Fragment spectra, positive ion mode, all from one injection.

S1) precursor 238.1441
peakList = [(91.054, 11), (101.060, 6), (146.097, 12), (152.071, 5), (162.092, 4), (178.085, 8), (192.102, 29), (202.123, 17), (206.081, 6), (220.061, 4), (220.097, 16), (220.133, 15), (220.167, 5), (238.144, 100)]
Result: C13H20NO3+; most likely C13H19NO3 as [M+H]+. No structure assigned. RT = 2.0 min.
Assigned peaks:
- 238.144: C13H20NO3+ (precursor)
- 220.133: C13H18NO2+
- 202.123: C13H16NO+
- 192.102: C11H14NO2+
- 162.092: C10H12NO+
- 152.071: C8H10NO2+
- 146.097: C10H12N+
- 101.060: C5H9O2+
- 91.054: C7H7+

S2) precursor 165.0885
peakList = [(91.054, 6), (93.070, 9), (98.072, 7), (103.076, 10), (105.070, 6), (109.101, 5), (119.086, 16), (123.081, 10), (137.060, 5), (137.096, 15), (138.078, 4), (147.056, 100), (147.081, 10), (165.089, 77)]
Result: Small ions: 123.081 C8H11O+, 109.101 C8H13+, 103.076 C5H11O2+, 98.072 C4H8N3+, 93.070 C7H9+, 91.054 C7H7+. RT = 3.0 min

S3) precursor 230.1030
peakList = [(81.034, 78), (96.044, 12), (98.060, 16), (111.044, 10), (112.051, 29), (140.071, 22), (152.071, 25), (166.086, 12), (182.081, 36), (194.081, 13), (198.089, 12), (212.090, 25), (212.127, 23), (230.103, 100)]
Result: Ion formula probably C10H16NO5+. RT = 1.0 min.
Assigned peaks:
- 230.103: C10H16NO5+ (precursor)
- 194.081: C10H12NO3+
- 182.081: C9H12NO3+
- 166.086: C9H12NO2+
- 152.071: C8H10NO2+
- 140.071: C7H10NO2+
- 111.044: C6H7O2+
- 98.060: C5H8NO+
- 96.044: C5H6NO+
- 81.034: C5H5O+

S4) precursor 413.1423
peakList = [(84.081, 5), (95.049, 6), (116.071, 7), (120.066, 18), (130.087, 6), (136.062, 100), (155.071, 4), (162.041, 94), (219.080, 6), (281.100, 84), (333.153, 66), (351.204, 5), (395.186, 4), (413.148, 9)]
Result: Likely N6-Threonylcarbamoyladenosine, CC(O)C(NC(=O)Nc1ncnc2c1ncn2C1OC(CO)C(O)C1O)C(=O)O (C15H20N6O8, [M+H]+). Class: Purine nucleosides. RT = 3.0 min.
Ranked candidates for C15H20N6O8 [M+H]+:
- N6-Threonylcarbamoyladenosine, CC(O)C(NC(=O)Nc1ncnc2c1ncn2C1OC(CO)C(O)C1O)C(=O)O (72%)
- not listed (28%)
Assigned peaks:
- 281.100: C10H13N6O4+ (*n1cnc2c(NC(=O)NC(C(=O)O)C(C)O)ncnc21)
- 162.041: C6H4N5O+
- 155.071: C8H11O3+
- 136.062: C5H6N5+ protonated adenine
- 130.087: C6H12NO2+
- 120.066: C4H10NO3+ (*NC(C(=O)O)C(C)O)
- 116.071: C5H10NO2+
- 95.049: C6H7O+
- 84.081: C5H10N+

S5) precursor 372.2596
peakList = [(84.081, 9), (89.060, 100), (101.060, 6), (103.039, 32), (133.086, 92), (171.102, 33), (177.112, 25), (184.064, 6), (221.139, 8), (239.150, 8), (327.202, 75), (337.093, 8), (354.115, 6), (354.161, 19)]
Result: Ion formula probably C16H38NO8+. RT = 2.8 min.
Assigned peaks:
- 327.202: C14H31O8+
- 239.150: C10H23O6+
- 177.112: C8H17O4+
- 171.102: C9H15O3+
- 103.039: C4H7O3+
- 101.060: C5H9O2+
- 89.060: C4H9O2+

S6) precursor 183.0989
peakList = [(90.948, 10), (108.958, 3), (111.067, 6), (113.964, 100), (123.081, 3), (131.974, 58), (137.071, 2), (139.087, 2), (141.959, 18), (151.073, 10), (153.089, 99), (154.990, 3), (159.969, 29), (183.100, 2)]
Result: Ion formula probably C6H11N6O+. This spectrum alone may not be enough to confirm it. Much of the strong signal is not assigned to this ion. RT = 1.7 min

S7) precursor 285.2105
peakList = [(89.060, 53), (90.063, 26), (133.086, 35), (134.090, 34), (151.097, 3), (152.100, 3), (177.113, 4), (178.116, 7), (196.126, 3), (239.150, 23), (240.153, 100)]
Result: Composition C12H30NO6+; not identified further. What was isolated is the M+1 isotope of that ion. RT = 2.3 min

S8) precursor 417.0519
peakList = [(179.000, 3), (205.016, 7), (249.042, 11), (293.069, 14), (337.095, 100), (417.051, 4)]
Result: Precursor loses SO3 to 337.095. Ranked ion formulas (unconfirmed): C16H18ClN2O7S+ (score 0.33, explains 100%); C20H14N2NaO5S+ (score 0.09, explains 93%). RT = 2.4 min

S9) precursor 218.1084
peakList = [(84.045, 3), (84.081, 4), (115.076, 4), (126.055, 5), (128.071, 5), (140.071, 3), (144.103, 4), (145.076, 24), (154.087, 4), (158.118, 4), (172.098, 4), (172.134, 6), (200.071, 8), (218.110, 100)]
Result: Small ions: 172.134 C9H18NO2+, 158.118 C8H16NO2+, 144.103 C7H14NO2+. RT = 1.5 min

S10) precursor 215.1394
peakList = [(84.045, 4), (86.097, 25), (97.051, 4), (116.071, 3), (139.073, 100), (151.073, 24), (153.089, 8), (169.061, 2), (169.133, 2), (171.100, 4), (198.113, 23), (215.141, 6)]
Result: C10H19N2O3+; most likely C10H18N2O3 as [M+H]+. No structure assigned. Much of the strong signal is not assigned to this ion. RT = 2.0 min

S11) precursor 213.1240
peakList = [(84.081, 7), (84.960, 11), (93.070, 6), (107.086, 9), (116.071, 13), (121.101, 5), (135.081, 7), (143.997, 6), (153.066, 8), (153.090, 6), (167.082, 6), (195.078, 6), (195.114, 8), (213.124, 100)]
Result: C10H17N2O3+; most likely C10H16N2O3 as [M+H]+. No structure assigned. RT = 1.0 min.
Ranked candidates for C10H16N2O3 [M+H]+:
- Pro-Pro, O=C(O)C1CCCN1C(=O)C1CCCN1 (14%)
- not listed (86%)
Assigned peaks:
- 213.124: C10H17N2O3+ (precursor)
- 167.082: C8H11N2O2+
- 153.090: C9H13O2+
- 153.066: C7H9N2O2+
- 135.081: C9H11O+
- 121.101: C9H13+
- 116.071: C5H10NO2+
- 107.086: C8H11+
- 93.070: C7H9+
- 84.081: C5H10N+

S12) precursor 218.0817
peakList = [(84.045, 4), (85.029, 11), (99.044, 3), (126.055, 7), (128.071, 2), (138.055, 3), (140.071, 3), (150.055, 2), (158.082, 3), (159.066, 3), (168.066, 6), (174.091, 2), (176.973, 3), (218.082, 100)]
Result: C12H12NO3+; most likely C12H11NO3 as [M+H]+. No structure assigned. This scan alone may not settle the call. RT = 1.1 min.
Assigned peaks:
- 218.082: C12H12NO3+ (precursor)
- 174.091: C11H12NO+
- 168.066: C8H10NO3+
- 150.055: C8H8NO2+
- 138.055: C7H8NO2+
- 126.055: C6H8NO2+
- 99.044: C5H7O2+
- 85.029: C4H5O2+
- 84.045: C4H6NO+

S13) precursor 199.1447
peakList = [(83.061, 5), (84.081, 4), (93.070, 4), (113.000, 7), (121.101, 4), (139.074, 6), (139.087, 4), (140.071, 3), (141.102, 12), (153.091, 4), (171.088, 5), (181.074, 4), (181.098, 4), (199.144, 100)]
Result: Precursor loses C3H9N to 140.071. Small ions: 141.102 C7H13N2O+, 140.071 C7H10NO2+, 139.087 C7H11N2O+, 121.101 C9H13+, 93.070 C7H9+, 84.081 C5H10N+, 83.061 C4H7N2+. RT = 1.0 min

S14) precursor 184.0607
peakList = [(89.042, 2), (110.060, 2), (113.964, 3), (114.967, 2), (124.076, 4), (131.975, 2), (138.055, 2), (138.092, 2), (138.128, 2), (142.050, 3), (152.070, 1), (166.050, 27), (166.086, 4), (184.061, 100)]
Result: C8H10NO4+; most likely C8H9NO4 as [M+H]+. No structure assigned. RT = 2.2 min.
Assigned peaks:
- 184.061: C8H10NO4+ (precursor)
- 166.050: C8H8NO3+
- 142.050: C6H8NO3+
- 138.055: C7H8NO2+
- 110.060: C6H8NO+

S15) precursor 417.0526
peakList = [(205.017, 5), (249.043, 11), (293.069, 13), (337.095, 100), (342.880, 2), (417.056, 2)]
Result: Precursor loses SO3 to 337.095. Ranked ion formulas (unconfirmed): C16H18ClN2O7S+ (score 0.09, explains 74%). RT = 0.7 min

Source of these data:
Source given for the study: environmental samples
Instrument: Q Exactive
Run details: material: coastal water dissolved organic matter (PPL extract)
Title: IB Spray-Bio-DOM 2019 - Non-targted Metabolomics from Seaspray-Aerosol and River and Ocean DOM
Keywords: Sea Spray, Aerosol, DOM, Xenobiotics, Non-Targetd Metabolomics
